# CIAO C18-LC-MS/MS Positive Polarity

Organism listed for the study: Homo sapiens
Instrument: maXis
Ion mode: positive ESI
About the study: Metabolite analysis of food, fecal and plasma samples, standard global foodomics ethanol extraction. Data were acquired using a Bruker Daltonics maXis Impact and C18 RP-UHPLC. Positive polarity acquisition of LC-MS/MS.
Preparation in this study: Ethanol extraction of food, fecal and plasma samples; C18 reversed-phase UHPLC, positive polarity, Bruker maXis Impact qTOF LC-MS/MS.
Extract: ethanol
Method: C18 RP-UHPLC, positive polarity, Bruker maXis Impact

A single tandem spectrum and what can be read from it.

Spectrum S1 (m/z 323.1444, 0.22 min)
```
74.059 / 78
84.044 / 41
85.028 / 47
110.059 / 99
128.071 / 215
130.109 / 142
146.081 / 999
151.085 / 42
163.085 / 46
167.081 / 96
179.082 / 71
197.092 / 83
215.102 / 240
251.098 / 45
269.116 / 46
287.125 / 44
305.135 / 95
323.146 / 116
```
Ion C12H23N2O8+, likely [M+H]+ of C12H22N2O8; structure open.
Peak formulas, by exact mass: 74.059 C3H8NO+ | 84.044 C4H6NO+ | 85.028 C4H5O2+ | 110.059 C6H8NO+ | 128.071 C6H10NO2+ (C6H13NO6 lost) | 146.081 C6H12NO3+ (C6H11NO5 lost) | 167.081 C8H11N2O2+ (C4H12O6 lost) | 179.082 C9H11N2O2+ (C3H12O6 lost) | 197.092 C9H13N2O3+ (C3H10O5 lost) | 215.102 C9H15N2O4+ (C3H8O4 lost) | 287.125 C12H19N2O6+ (2 H2O lost) | 305.135 C12H21N2O7+ (H2O lost) | 323.146 precursor
Ranked candidates for C12H22N2O8 [M+H]+: 2'-deamino-2'-hydroxy-6'-dehydroparomamine, NC1CC(N)C(OC2OC(C=O)C(O)C(O)C2O)C(O)C1O: 16% | something else: 84%
